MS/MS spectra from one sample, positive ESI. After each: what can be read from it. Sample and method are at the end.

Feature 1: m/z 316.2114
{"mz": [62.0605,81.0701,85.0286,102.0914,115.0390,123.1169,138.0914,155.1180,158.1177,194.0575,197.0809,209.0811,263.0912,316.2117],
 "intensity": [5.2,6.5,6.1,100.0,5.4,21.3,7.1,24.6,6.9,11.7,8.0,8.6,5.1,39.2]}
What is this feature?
Ion C16H30NO5+, likely [M+H]+ of C16H29NO5; structure open. A better scan would help confirm this. Estimated probability 0.91. It comes off at 1.8 min.
Fragment ions: m/z 62.0605 C2H8NO+; m/z 81.0701 C6H9+; m/z 85.0286 C4H5O2+; m/z 102.0914 C5H12NO+; m/z 115.0390 C5H7O3+; m/z 123.1169 C9H15+; m/z 138.0914 C8H12NO+; m/z 158.1177 C8H16NO2+; m/z 316.2117 C16H30NO5+ precursor
Possible structures for C16H29NO5 [M+H]+ (probability): COC(=O)CCC(=O)OCCN1C(C)(C)CC(O)CC1(C)C: 0.40; C=C(CC(=O)OC)OOCCN1C(C)(C)CC(O)CC1(C)C: 0.04; not listed: 0.56

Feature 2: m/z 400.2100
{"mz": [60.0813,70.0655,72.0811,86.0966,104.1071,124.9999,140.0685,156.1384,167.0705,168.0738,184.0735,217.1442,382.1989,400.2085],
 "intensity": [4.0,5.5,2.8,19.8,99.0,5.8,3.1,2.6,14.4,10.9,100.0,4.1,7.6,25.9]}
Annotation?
Tentatively the lipid LPC 8:0;O (C16H34NO8P, [M+H]+). Estimated probability 0.61. It comes off at 1.8 min.
Fragment ions: m/z 60.0813 C3H10N+; m/z 70.0655 C4H8N+; m/z 86.0966 C5H12N+; m/z 104.1071 C5H14NO+; m/z 124.9999 C2H6O4P+; m/z 167.0705 C9H11O3+; m/z 184.0735 C5H15NO4P+; m/z 217.1442 C11H21O4+; m/z 382.1989 C16H33NO7P+; m/z 400.2085 C16H35NO8P+ precursor

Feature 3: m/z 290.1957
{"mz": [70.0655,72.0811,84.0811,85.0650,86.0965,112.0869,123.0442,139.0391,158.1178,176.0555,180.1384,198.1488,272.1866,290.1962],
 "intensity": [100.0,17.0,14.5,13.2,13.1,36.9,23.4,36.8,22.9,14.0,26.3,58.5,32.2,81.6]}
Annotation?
Ion formula probably C14H28NO5+. Estimated probability 0.79. It comes off at 1.8 min.
Fragment ions: m/z 70.0655 C4H8N+; m/z 72.0811 C4H10N+; m/z 84.0811 C5H10N+; m/z 85.0650 C5H9O+; m/z 86.0965 C5H12N+; m/z 123.0442 C7H7O2+; m/z 139.0391 C7H7O3+; m/z 158.1178 C8H16NO2+; m/z 176.0555 C6H10NO5+; m/z 180.1384 C11H18NO+; m/z 198.1488 C11H20NO2+; m/z 272.1866 C14H26NO4+; m/z 290.1962 C14H28NO5+ precursor

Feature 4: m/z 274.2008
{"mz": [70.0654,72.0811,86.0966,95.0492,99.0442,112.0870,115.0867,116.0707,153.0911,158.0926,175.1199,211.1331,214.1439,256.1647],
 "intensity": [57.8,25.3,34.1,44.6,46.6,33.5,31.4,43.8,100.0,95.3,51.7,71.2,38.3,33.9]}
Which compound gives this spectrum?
Ion formula probably C14H28NO4+. A better scan would help confirm this. Estimated probability 0.80. It comes off at 1.8 min.
Fragment ions: m/z 95.0492 C6H7O+; m/z 99.0442 C5H7O2+; m/z 211.1331 C12H19O3+; m/z 214.1439 C11H20NO3+

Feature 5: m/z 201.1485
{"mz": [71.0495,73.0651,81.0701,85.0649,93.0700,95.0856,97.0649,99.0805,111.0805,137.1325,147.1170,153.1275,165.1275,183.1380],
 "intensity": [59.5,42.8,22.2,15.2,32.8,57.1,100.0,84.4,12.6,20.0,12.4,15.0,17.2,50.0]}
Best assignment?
Ion C11H21O3+, likely [M+H]+ of C11H20O3; structure open. Estimated probability 0.87. It comes off at 1.8 min.
Fragment ions: m/z 71.0495 C4H7O+; m/z 73.0651 C4H9O+; m/z 81.0701 C6H9+; m/z 85.0649 C5H9O+; m/z 93.0700 C7H9+; m/z 95.0856 C7H11+; m/z 97.0649 C6H9O+; m/z 99.0805 C6H11O+; m/z 111.0805 C7H11O+; m/z 137.1325 C10H17+; m/z 147.1170 C11H15+; m/z 153.1275 C10H17O+; m/z 165.1275 C11H17O+; m/z 183.1380 C11H19O2+

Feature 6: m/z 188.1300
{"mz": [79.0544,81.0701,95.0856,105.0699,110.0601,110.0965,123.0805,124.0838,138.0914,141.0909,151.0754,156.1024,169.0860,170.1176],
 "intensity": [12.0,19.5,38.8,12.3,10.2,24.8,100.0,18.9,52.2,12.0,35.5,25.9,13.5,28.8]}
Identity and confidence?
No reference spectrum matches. Formula: undetermined. Low-mass fragments fit 156.1024 C8H14NO2+, 110.0965 C7H12N+, 95.0856 C7H11+, 81.0701 C6H9+. It comes off at 1.8 min.

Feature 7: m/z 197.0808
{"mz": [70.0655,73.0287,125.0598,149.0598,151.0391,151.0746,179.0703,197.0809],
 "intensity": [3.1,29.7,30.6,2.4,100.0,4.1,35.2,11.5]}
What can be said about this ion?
[M+H]+ of C10H12O4; best candidate, uncertain: beta-Hydroxypropiovanillone, COc1cc(C(=O)CCO)ccc1O. Estimated probability 0.57. It comes off at 1.9 min.
Fragment ions: m/z 73.0287 C3H5O2+; m/z 125.0598 C7H9O2+; m/z 151.0391 C8H7O3+; m/z 151.0746 C9H11O2+; m/z 179.0703 C10H11O3+; m/z 197.0809 C10H13O4+ precursor
Possible structures for C10H12O4 [M+H]+ (probability): beta-Hydroxypropiovanillone, COc1cc(C(=O)CCO)ccc1O: 0.57; 3-hydroxy-1-(3-hydroxy-4-methoxyphenyl)propan-1-one, COc1ccc(C(=O)CCO)cc1O: 0.03; not listed: 0.40

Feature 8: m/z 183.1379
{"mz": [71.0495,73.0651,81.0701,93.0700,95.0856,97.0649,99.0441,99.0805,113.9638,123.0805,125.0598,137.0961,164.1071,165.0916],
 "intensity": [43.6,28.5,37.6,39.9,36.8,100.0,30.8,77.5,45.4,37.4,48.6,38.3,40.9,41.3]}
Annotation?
Ion C11H19O2+, likely [M+H]+ of C11H18O2; structure open. Estimated probability 0.73. It comes off at 1.9 min.
Fragment ions: m/z 71.0495 C4H7O+; m/z 73.0651 C4H9O+; m/z 81.0701 C6H9+; m/z 93.0700 C7H9+; m/z 95.0856 C7H11+; m/z 97.0649 C6H9O+; m/z 99.0441 C5H7O2+; m/z 99.0805 C6H11O+; m/z 125.0598 C7H9O2+; m/z 137.0961 C9H13O+

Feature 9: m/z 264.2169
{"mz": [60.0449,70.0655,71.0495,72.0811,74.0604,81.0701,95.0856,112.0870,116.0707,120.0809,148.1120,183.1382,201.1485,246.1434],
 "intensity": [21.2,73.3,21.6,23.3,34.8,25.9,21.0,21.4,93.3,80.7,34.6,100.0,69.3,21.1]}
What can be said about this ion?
Ion formula probably C13H30NO4+. Estimated probability 0.71. It comes off at 1.9 min.
Fragment ions: m/z 71.0495 C4H7O+; m/z 81.0701 C6H9+; m/z 95.0856 C7H11+; m/z 183.1382 C11H19O2+; m/z 201.1485 C11H21O3+

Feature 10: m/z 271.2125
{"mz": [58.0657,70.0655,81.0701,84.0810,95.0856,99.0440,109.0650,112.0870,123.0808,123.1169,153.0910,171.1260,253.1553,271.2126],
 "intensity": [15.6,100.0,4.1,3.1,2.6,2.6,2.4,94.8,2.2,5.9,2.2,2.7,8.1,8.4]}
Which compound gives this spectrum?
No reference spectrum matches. Formula candidates: C13H27N4O2+ (89% of fragment height). Low-mass fragments fit 70.0655 C4H8N+, 58.0657 C3H8N+. It comes off at 1.9 min.

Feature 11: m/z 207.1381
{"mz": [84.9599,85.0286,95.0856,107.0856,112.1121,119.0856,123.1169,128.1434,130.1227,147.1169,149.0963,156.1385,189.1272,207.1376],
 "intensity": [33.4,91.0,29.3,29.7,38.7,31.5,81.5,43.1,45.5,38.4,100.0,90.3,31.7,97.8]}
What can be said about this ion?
Ion C13H19O2+, likely [M+H]+ of C13H18O2; structure open. Estimated probability 0.71. It comes off at 1.9 min.
Fragment ions: m/z 85.0286 C4H5O2+; m/z 95.0856 C7H11+; m/z 107.0856 C8H11+; m/z 119.0856 C9H11+; m/z 123.1169 C9H15+; m/z 147.1169 C11H15+; m/z 149.0963 C10H13O+; m/z 189.1272 C13H17O+; m/z 207.1376 C13H19O2+ precursor

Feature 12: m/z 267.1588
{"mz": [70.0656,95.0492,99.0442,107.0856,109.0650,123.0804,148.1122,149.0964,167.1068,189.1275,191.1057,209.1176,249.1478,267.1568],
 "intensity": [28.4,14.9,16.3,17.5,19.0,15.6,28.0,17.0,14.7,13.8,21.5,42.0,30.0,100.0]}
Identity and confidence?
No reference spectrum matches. Formula: undetermined. Neutral losses: H2O to 249.1478. Low-mass fragments fit 149.0964 C10H13O+, 148.1122 C10H14N+, 107.0856 C8H11+, 70.0656 C4H8N+. It comes off at 1.9 min.

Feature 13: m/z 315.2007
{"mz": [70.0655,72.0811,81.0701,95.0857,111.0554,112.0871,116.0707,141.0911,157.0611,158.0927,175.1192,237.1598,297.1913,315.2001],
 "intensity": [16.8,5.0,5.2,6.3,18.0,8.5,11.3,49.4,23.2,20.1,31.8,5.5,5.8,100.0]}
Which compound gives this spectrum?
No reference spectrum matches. Formula: undetermined. Neutral losses: H2O to 297.1913. Low-mass fragments fit 116.0707 C5H10NO2+, 111.0554 C5H7N2O+, 95.0857 C7H11+, 81.0701 C6H9+, 72.0811 C4H10N+, 70.0655 C4H8N+. It comes off at 1.9 min.

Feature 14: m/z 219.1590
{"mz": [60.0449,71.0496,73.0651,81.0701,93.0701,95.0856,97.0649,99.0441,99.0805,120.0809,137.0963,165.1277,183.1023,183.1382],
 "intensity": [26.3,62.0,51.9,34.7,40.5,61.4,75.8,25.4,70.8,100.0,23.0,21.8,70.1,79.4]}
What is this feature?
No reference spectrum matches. Formula: undetermined. Neutral losses: 2 H2O to 183.1382, 3 H2O to 165.1277. Low-mass fragments fit 120.0809 C8H10N+, 73.0651 C4H9O+, 71.0496 C4H7O+. It comes off at 1.9 min.

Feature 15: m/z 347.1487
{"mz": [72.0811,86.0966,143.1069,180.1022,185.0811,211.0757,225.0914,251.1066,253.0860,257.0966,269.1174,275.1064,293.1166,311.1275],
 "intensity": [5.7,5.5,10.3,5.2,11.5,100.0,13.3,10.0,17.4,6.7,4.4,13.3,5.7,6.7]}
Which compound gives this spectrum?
[M+H]+ of C19H22O6; a weak lead is Oc1ccc2cc1-c1cc(ccc1O)CC(O)C(O)CC(O)C(O)C2 or something close to it. Estimated probability 0.50. It comes off at 1.9 min.
Fragment ions: m/z 143.1069 C8H15O2+; m/z 185.0811 C9H13O4+; m/z 211.0757 C14H11O2+; m/z 225.0914 C15H13O2+; m/z 251.1066 C17H15O2+; m/z 253.0860 C16H13O3+; m/z 257.0966 C19H13O+; m/z 269.1174 C17H17O3+; m/z 275.1064 C19H15O2+; m/z 293.1166 C19H17O3+; m/z 311.1275 C19H19O4+
Possible structures for C19H22O6 [M+H]+ (probability): Oc1ccc2cc1-c1cc(ccc1O)CC(O)C(O)CC(O)C(O)C2: 0.35; Oc1ccc2cc1-c1cc(ccc1O)CC(O)C(O)C(O)CC(O)C2: 0.11; not listed: 0.54

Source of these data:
Source: Homo sapiens
MS platform: Q Exactive
Clinical group: healthy
Extract: ethanol-water (9:1)
Method: C18 positive ESI, Q Exactive
Material: feces
Study: Amerindians UrbanizationGradient
Tags: feces, urine, skin, urban
